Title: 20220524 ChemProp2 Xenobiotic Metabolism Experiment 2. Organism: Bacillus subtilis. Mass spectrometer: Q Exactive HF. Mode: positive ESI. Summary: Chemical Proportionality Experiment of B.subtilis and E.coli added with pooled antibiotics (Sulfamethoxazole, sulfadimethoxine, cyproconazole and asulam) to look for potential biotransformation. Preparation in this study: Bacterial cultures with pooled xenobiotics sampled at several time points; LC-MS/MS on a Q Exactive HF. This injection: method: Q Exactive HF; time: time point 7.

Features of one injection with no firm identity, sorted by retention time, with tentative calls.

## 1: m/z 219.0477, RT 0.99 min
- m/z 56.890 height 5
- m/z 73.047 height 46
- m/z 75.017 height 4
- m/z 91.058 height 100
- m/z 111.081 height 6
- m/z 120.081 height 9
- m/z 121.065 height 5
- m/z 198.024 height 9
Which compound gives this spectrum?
No formula scored well. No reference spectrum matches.

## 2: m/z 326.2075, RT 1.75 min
- m/z 64.974 height 5
- m/z 70.066 height 100 ion C4H8N+
- m/z 74.097 height 5 ion C4H12N+
- m/z 98.060 height 6 ion C5H8NO+
- m/z 224.820 height 7
- m/z 229.154 height 42 ion C11H21N2O3+ (C5H7NO lost)
- m/z 241.063 height 5
- m/z 247.152 height 6
- m/z 259.074 height 15
- m/z 278.038 height 6
- m/z 285.055 height 6
- m/z 303.063 height 12
- m/z 326.206 height 12 ion precursor
What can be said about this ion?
Tentatively Pro-Pro-Ile, CCC(C)C(NC(=O)C1CCCN1C(=O)C1CCCN1)C(=O)O or a related isomer (C16H27N3O4, [M+H]+). Likely class: Polypeptides. Confidence 0.51.
Chance of each structure for C16H27N3O4 [M+H]+: 9% Pro-Pro-Ile, CCC(C)C(NC(=O)C1CCCN1C(=O)C1CCCN1)C(=O)O; 8% Pro-Pro-Leu, CC(C)CC(NC(=O)C1CCCN1C(=O)C1CCCN1)C(=O)O; 83% something else

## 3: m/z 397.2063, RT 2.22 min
- m/z 70.066 height 100 ion C4H8N+
- m/z 183.149 height 10 ion C10H19N2O+
- m/z 224.813 height 6
- m/z 229.154 height 10 ion C11H21N2O3+ (C7H8N2O3 lost)
- m/z 266.112 height 7
Annotation?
C18H29N4O6+; most likely C18H28N4O6 as [M+H]+. No structure assigned. Likely class: Polypeptides. Confidence 0.89.
Chance of each structure for C18H28N4O6 [M+H]+: 11% CCC(C)C(NC(=O)C1CCCN1C(=O)CNC(=O)C1CCC(=O)N1)C(=O)O (in silico); 3% CC(C)CC(NC(=O)C1CCCN1C(=O)CNC(=O)C1CCC(=O)N1)C(=O)O (in silico); 86% something else

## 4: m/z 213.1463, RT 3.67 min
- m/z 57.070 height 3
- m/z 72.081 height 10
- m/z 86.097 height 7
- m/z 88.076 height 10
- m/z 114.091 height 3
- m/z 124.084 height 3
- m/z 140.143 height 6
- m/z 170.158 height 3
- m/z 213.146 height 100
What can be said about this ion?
By mass alone: 140.143 C9H18N+, 57.070 C4H9+. No formula scored well. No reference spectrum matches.

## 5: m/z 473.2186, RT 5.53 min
- m/z 122.092 height 6 ion C3H12N3O2+
- m/z 182.981 height 6
- m/z 185.071 height 20 ion C11H9N2O+
- m/z 213.066 height 17 ion C12H9N2O2+
- m/z 224.831 height 9
- m/z 280.144 height 100 ion C17H18N3O+ (C10H11NO3 lost)
- m/z 308.136 height 8
- m/z 341.167 height 5
What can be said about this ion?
Best ion formula, uncertain: C27H29N4O4+. Confidence 0.66.
